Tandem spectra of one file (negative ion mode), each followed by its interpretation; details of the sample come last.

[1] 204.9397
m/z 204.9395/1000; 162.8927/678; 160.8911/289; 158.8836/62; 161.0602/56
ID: Likely inorganic or metal-containing ion. This scan alone may not settle the call. Retention time: 29.0 min. CE 21.5.

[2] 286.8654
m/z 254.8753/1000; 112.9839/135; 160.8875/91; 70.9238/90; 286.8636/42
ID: Likely inorganic or metal-containing ion. This scan alone may not settle the call. Retention time: 29.0 min. CE 21.5.

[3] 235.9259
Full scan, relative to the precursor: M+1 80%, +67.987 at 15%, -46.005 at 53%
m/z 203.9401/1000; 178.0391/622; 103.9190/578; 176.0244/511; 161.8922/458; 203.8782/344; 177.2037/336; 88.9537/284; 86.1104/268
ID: Likely inorganic or metal-containing ion. Retention time: 29.0 min. CE 21.5.

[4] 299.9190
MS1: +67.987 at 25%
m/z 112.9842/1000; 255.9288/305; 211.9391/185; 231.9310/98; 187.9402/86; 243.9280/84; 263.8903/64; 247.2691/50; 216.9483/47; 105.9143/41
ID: Likely inorganic or metal-containing ion. Retention time: 29.0 min. CE 21.5.

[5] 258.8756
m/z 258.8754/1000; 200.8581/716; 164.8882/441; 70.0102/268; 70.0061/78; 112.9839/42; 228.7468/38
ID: Likely inorganic or metal-containing ion. The spectrum may be mixed. Retention time: 29.0 min. CE 21.5.

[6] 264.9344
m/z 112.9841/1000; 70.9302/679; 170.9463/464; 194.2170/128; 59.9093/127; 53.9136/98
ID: Likely inorganic or metal-containing ion. Retention time: 29.0 min. CE 21.5.

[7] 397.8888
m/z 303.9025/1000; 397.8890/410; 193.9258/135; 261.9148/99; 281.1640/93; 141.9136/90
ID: Likely inorganic or metal-containing ion. Retention time: 29.1 min. CE 21.5.

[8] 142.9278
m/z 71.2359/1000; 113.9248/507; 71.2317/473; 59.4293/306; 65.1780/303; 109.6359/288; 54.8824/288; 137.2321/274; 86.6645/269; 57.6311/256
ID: Likely inorganic or metal-containing ion. This scan alone may not settle the call. The spectrum may be mixed. Retention time: 29.1 min. CE 21.5.

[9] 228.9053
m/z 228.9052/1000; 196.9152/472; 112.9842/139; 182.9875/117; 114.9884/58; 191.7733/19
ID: Likely inorganic or metal-containing ion. Retention time: 29.1 min. CE 21.5.

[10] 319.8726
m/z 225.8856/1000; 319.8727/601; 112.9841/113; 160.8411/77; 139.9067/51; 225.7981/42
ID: Likely inorganic or metal-containing ion. Retention time: 29.1 min. CE 21.5.

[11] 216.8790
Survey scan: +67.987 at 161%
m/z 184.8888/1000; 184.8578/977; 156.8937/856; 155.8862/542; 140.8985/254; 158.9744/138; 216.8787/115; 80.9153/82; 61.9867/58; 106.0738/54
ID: Likely inorganic or metal-containing ion. Retention time: 29.1 min. CE 21.5.

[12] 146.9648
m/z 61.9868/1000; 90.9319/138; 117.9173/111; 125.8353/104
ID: Likely inorganic or metal-containing ion. Retention time: 29.1 min. CE 21.5.

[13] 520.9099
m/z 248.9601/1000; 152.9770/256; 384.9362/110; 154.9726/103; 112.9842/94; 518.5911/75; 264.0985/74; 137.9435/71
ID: Likely inorganic or metal-containing ion. Retention time: 29.1 min. CE 21.5.

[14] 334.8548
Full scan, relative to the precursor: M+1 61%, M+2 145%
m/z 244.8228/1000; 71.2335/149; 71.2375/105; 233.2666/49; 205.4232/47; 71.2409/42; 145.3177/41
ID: Likely inorganic or metal-containing ion. This scan alone may not settle the call. Retention time: 29.1 min. CE 21.5.

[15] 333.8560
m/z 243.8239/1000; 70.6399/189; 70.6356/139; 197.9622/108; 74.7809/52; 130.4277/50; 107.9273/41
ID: Likely inorganic or metal-containing ion. This scan alone may not settle the call. Retention time: 29.2 min. CE 21.5.

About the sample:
Species: Solanum lycopersicum
Instrument: Thermo Q Exactive Plus Orbitrap
Preparation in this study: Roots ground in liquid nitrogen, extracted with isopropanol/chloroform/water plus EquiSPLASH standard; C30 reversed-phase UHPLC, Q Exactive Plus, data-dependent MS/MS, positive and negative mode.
Run details: material: roots; method: C30 reversed phase, negative mode; strain: Moneymaker; extract: isopropanol/chloroform/methanol lipid extraction; treatment: hypoxia (48 h waterlogging)
Data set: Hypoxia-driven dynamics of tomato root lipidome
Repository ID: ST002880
